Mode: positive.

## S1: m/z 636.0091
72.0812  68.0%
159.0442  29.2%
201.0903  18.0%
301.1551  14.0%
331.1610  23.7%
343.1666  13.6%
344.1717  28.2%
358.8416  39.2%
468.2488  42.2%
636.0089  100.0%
By mass alone: 72.0812 C4H10N+. No confident formula. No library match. Observed at 5.1 min.

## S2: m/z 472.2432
209.0808  21.9%
287.1389  83.0% [C16H19N2O3+]
329.1483  23.3%
330.1320  20.1%
345.1440  100.0% [C18H21N2O5+]
346.1478  23.9%
347.1590  81.8% [C18H23N2O5+]
348.1640  27.9%
412.2214  37.5%
472.2466  78.2% [C25H34N3O6+ precursor]
C25H34N3O6+; most likely C25H33N3O6 as [M+H]+. No structure assigned. This scan alone may not settle the call. Confidence 0.81. Observed at 4.9 min.

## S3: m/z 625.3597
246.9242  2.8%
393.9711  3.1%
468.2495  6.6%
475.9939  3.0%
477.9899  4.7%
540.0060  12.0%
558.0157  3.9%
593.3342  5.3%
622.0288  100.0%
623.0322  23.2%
Ion formula C34H49N4O7+; adduct and structure open. This scan alone may not settle the call. Some main peaks are unassigned, so the spectrum may be mixed. Observed at 4.8 min.

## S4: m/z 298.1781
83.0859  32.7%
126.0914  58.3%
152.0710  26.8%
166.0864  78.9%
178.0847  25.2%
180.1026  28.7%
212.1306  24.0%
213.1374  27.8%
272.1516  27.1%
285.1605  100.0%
By mass alone: 152.0710 C8H10NO2+, 126.0914 C7H12NO+, 83.0859 C6H11+. No confident formula. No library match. Observed at 4.7 min.

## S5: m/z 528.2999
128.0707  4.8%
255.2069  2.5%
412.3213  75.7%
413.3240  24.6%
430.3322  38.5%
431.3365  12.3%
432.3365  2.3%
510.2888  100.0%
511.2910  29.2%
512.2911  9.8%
C27H46NO7S+; most likely C27H45NO7S as [M+H]+. No structure assigned. Observed at 4.1 min.

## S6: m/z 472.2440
126.0909  9.5% [C7H12NO+]
156.0764  7.7% [C6H10N3O2+]
168.0665  8.2% [C8H10NO3+]
168.1012  14.8% [C9H14NO2+]
180.1021  100.0% [C10H14NO2+]
181.1016  8.9% [C14H13+]
303.1704  14.4% [C17H23N2O3+]
345.1441  16.8% [C18H21N2O5+]
347.1581  15.8%
469.3095  14.0%
Tentative composition C25H34N3O6+. Confidence 0.55. Observed at 4.6 min.

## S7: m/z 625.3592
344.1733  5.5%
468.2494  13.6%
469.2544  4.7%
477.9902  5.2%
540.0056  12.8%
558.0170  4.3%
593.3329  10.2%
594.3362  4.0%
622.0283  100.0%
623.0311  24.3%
Ion formula C34H49N4O7+; adduct and structure open. This scan alone may not settle the call. Some main peaks are unassigned, so the spectrum may be mixed. Observed at 4.7 min.

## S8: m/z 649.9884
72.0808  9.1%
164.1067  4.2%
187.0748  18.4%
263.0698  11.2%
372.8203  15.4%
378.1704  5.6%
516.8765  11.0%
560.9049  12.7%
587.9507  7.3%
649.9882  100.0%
By mass alone: 72.0808 C4H10N+. No confident formula. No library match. Observed at 4.9 min.

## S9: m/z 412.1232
153.0569  8.6% [C5H10FO4+]
192.1197  23.9%
193.1247  9.8%
207.0980  7.3%
209.0790  12.0%
288.1241  13.6%
332.1658  100.0% [C19H23FNO3+ (SO3 lost)]
333.1707  11.6%
398.2644  8.7%
412.1217  8.3% [C19H23FNO6S+ precursor]
Tentative composition C19H23FNO6S+. Likely class: Carboxylic acids and derivatives. Confidence 0.59. Observed at 4.1 min.
Candidates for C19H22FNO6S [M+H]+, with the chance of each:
COc1cc(OCC2CNCCC2c2ccc(F)cc2)ccc1OS(=O)(=O)O (12%)
COc1ccc(OCC2CNCCC2c2ccc(F)cc2)cc1OS(=O)(=O)O (in silico) (9%)
none of these (79%)

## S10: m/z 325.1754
124.0771  4.0%
126.0912  3.7%
136.0757  43.4% [C8H10NO+]
137.0778  4.0%
164.0706  100.0% [C9H10NO2+]
165.0732  7.0%
182.0808  13.0% [C9H12NO3+]
Tentative composition C16H25N2O5+. This spectrum alone may not be enough to confirm it. Confidence 0.72. Observed at 3.7 min.

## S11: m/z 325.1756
83.0869  40.4%
96.0441  7.6% [C5H6NO+]
123.0788  8.5%
126.0918  100.0% [C7H12NO+]
136.0761  99.3% [C8H10NO+]
137.0593  36.1%
164.0708  58.2% [C9H10NO2+]
165.0542  24.3% [C9H9O3+]
182.0816  53.4% [C9H12NO3+]
235.1290  7.8% [C9H19N2O5+ (C7H6 lost)]
Tentative composition C16H25N2O5+. Confidence 0.58. Observed at 3.7 min.

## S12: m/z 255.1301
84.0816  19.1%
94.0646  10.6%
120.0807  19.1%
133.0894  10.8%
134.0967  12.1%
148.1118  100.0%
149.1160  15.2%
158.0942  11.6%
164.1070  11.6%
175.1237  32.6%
By mass alone: 84.0816 C5H10N+. No confident formula. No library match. Observed at 0.7 min.

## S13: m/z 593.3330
343.1645  35.0% [C19H23N2O4+]
344.1721  33.4% [C19H24N2O4+•]
345.1815  90.1% [C19H25N2O4+]
346.1847  18.0%
468.2497  100.0% [C26H34N3O5+]
469.2533  35.4%
470.2639  51.9% [C26H36N3O5+]
471.2675  14.7%
591.3175  15.1%
593.3326  92.9% [C33H45N4O6+ precursor]
Tentatively Urobilinogen, CCC1=C(C)C(Cc2[nH]c(Cc3[nH]c(CC4NC(=O)C(C)=C4CC)c(C)c3CCC(=O)O)c(CCC(=O)O)c2C)NC1=O (C33H44N4O6, [M+H]+). Likely class: Tetrapyrroles and derivatives. Confidence 0.59. Observed at 4.6 min.
Candidates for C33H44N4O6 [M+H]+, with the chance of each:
Urobilinogen, CCC1=C(C)C(Cc2[nH]c(Cc3[nH]c(CC4NC(=O)C(C)=C4CC)c(C)c3CCC(=O)O)c(CCC(=O)O)c2C)NC1=O (59%)
CCC=C(C)C(Cc1[nH]c(C=C2N=C(CC3NC(=O)C(C)=C3CC)C(C)=C2CCC(=O)O)c(CCC(=O)O)c1C)NC=O (4%)
CCC1=C(C)C(Cc2[nH]c(Cc3[nH]c(CC4NC(=O)C(CC)=C4C)c(C)c3CCC(=O)O)c(CCC(=O)O)c2C)NC1=O (4%)
none of these (33%)

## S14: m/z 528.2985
253.1442  11.7% [C14H21O4+]
267.1194  27.5% [C18H19S+]
287.0916  8.5% [C16H15O5+]
412.3212  65.9%
413.3262  29.0%
430.3312  33.9% [C27H44NO3+ (H2O4S lost)]
431.3415  13.0% [C27H45NO3+•]
510.2876  100.0% [C27H44NO6S+ (H2O lost)]
511.2994  33.1%
512.2892  13.5%
C27H46NO7S+; most likely C27H45NO7S as [M+H]+. No structure assigned. Likely class: Steroids and steroid derivatives. Confidence 0.90. Observed at 4.1 min.

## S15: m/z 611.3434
343.1644  10.2% [C19H23N2O4+]
344.1735  11.8% [C19H24N2O4+•]
345.1813  62.5% [C19H25N2O4+]
346.1824  15.0%
470.2641  94.7% [C26H36N3O5+]
471.2682  25.4%
486.2583  55.8% [C26H36N3O6+]
487.2656  14.6%
609.3253  7.7%
611.3444  100.0% [C33H47N4O7+ precursor]
Tentative composition C33H47N4O7+. Confidence 0.64. Observed at 4.3 min.

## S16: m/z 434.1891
127.0854  17.1%
169.0969  45.1% [C8H13N2O2+]
170.0997  8.8%
201.0697  39.3%
240.1713  8.7% [C12H22N3O2+]
272.1429  13.3% [C12H22N3O2S+]
323.1576  20.4% [C12H27N4O2S2+]
392.1775  16.4% [C15H30N5O3S2+ (C2H2O lost)]
416.1772  10.2% [C17H30N5O3S2+ (H2O lost)]
434.1872  100.0% [C17H32N5O4S2+ precursor]
C17H32N5O4S2+; most likely C17H31N5O4S2 as [M+H]+. No structure assigned. This scan alone may not settle the call. Confidence 0.80. Observed at 0.5 min.

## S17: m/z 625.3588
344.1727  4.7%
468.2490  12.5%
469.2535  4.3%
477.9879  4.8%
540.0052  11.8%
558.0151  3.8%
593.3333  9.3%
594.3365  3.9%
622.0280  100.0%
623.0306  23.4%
Ion formula C34H49N4O7+; adduct and structure open. This scan alone may not settle the call. Some main peaks are unassigned, so the spectrum may be mixed. Observed at 4.8 min.

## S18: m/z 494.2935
378.9817  4.0%
396.3256  53.8% [C27H42NO+ (H2O4S lost)]
397.3289  20.0%
398.3316  3.8%
414.3369  100.0% [C27H44NO2+ (SO3 lost)]
415.3402  33.3%
416.3447  4.9%
494.2924  13.2% [C27H44NO5S+ precursor]
C27H44NO5S+; most likely C27H43NO5S as [M+H]+. No structure assigned. Confidence 0.81. Observed at 4.8 min.

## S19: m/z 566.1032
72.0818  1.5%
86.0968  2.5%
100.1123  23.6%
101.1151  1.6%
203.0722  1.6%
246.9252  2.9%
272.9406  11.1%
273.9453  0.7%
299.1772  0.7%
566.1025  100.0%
By mass alone: 100.1123 C6H14N+, 86.0968 C5H12N+. No confident formula. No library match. Observed at 4.7 min.

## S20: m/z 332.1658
70.0657  13.8% [C4H8N+]
123.0605  17.2% [C8H8F+]
135.0601  19.7% [C9H8F+]
136.0683  10.9% [C9H9F+•]
153.0546  28.5% [C8H9O3+]
163.0911  24.6% [C11H12F+]
178.1022  10.7% [C11H13FN+]
192.1183  64.2% [C12H15FN+]
193.1245  11.8%
332.1654  100.0% [C19H23FNO3+ precursor]
Tentatively COc1cc(OCC2CNCCC2c2ccc(F)cc2)ccc1O (C19H22FNO3, [M+H]+). Likely class: Piperidines. Confidence 0.60. Observed at 4.3 min.
Candidates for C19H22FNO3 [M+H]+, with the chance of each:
COc1cc(OCC2CNCCC2c2ccc(F)cc2)ccc1O (60%)
COc1ccc(OCC2CNCCC2c2ccc(F)cc2)cc1O (13%)
none of these (27%)

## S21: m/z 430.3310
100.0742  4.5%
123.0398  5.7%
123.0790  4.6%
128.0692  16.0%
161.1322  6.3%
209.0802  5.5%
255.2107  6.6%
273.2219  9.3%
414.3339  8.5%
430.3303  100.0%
Ion formula C27H44NO3+; adduct and structure open. Observed at 4.8 min.

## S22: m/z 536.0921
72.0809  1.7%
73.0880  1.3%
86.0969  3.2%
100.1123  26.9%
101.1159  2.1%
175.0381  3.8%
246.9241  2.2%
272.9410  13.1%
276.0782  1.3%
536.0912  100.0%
By mass alone: 100.1123 C6H14N+, 86.0969 C5H12N+, 72.0809 C4H10N+. No confident formula. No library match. Observed at 5.1 min.

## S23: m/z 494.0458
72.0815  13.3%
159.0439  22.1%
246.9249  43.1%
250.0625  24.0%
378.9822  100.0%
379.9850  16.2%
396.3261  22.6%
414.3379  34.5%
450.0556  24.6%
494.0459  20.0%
Precursor loses CO2 to 450.0556. By mass alone: 72.0815 C4H10N+. No confident formula. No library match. Observed at 4.8 min.

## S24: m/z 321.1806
97.0655  8.6% [C6H9O+]
108.0805  33.9% [C7H10N+]
123.0786  18.8%
136.0758  17.2% [C8H10NO+]
150.0903  10.0%
180.1036  9.2%
196.0961  100.0% [C10H14NO3+]
207.0953  13.6%
255.1135  8.3%
265.1054  7.8%
C17H25N2O4+; most likely C17H24N2O4 as [M+H]+. No structure assigned. Confidence 0.71. Observed at 4.0 min.

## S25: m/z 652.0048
72.0812  41.4% [C4H10N+]
173.0596  12.1%
181.0842  10.6%
197.0782  10.8%
358.8419  23.2%
417.9162  20.7%
589.9680  77.1% [C19H18BrKN7O4S2+ (C2H6O2 lost)]
590.9652  16.6% [C20H19BrKN5O5S2+•]
649.9903  73.8%
652.0034  100.0% [C21H24BrKN7O6S2+ precursor]
Tentative composition C21H24BrKN7O6S2+. Confidence 0.54. Observed at 4.6 min.

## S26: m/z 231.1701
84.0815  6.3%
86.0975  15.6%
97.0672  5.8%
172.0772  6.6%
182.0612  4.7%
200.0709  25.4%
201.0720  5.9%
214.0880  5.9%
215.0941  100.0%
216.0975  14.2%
Ion formula C11H23N2O3+; adduct and structure open. This scan alone may not settle the call. Some main peaks are unassigned, so the spectrum may be mixed. Observed at 0.8 min.

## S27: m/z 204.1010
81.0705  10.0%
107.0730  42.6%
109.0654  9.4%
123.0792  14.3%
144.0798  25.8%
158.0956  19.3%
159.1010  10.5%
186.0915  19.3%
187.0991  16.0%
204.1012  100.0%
Tentative composition C12H14NO2+. This scan alone may not settle the call. Observed at 0.5 min.

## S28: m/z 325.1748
83.0859  3.4%
123.0823  2.0%
124.0759  4.2% [C7H10NO+]
126.0916  2.7%
136.0760  39.2% [C8H10NO+]
137.0789  4.3%
164.0710  100.0% [C9H10NO2+]
165.0737  10.0%
182.0812  11.3% [C9H12NO3+]
Tentative composition C16H25N2O5+. This spectrum alone may not be enough to confirm it. Confidence 0.66. Observed at 3.6 min.

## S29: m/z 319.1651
105.0700  11.2% [C8H9+]
123.0783  11.4%
134.0595  33.9% [C8H8NO+]
135.0776  11.4%
148.0757  100.0% [C9H10NO+]
149.0826  21.3%
166.0868  93.3% [C9H12NO2+]
176.0721  25.1%
189.0197  18.1%
194.0811  84.0% [C10H12NO3+]
C17H23N2O4+; most likely C17H22N2O4 as [M+H]+. No structure assigned. Confidence 0.83. Observed at 4.3 min.

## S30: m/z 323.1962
95.0869  14.4%
108.0811  65.6% [C7H10N+]
111.0541  17.1%
123.0808  11.8%
138.0911  24.9% [C8H12NO+]
156.1015  12.6% [C8H14NO2+]
166.0860  22.2% [C9H12NO2+]
168.1015  36.7% [C9H14NO2+]
180.1019  100.0% [C10H14NO2+]
245.1637  14.1%
Tentative composition C17H27N2O4+. Confidence 0.64. Observed at 4.3 min.

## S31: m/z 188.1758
70.0665  19.1%
72.0808  49.3% [C4H10N+]
84.0813  100.0% [C5H10N+]
100.0759  90.3% [C5H10NO+ (C4H12N2 lost)]
115.0510  14.5%
116.0722  15.1%
129.1025  10.1% [C6H13N2O+ (C3H9N lost)]
133.0340  12.8%
138.0561  10.1%
171.1487  16.5% [C9H19N2O+ (NH3 lost)]
[M+H]+ of C9H21N3O; a weak lead is N1-Acetylspermidine, CC(=O)NCCCNCCCCN or something close to it. This scan alone may not settle the call. Confidence 0.55. Observed at 0.3 min.
Candidates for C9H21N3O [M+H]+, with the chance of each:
N1-Acetylspermidine, CC(=O)NCCCNCCCCN (10%)
none of these (90%)

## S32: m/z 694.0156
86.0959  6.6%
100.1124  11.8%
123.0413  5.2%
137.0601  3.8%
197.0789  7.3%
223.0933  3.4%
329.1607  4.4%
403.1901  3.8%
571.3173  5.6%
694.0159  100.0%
By mass alone: 100.1124 C6H14N+, 86.0959 C5H12N+. No confident formula. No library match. Observed at 4.6 min.

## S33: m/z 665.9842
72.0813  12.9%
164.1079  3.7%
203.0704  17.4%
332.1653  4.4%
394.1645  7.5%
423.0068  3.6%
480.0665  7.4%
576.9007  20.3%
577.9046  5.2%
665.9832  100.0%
By mass alone: 164.1079 C10H14NO+, 72.0813 C4H10N+. No confident formula. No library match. Observed at 4.3 min.

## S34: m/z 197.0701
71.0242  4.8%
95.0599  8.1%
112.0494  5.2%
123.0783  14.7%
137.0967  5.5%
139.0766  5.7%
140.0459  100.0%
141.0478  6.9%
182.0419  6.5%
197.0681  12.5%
No confident formula. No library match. Observed at 0.8 min.

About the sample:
Species named by the depositors: Homo sapiens
Instrument: maXis
Method: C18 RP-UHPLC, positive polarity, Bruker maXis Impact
Extract: ethanol
Title: CIAO C18-LC-MS/MS Positive Polarity
MassIVE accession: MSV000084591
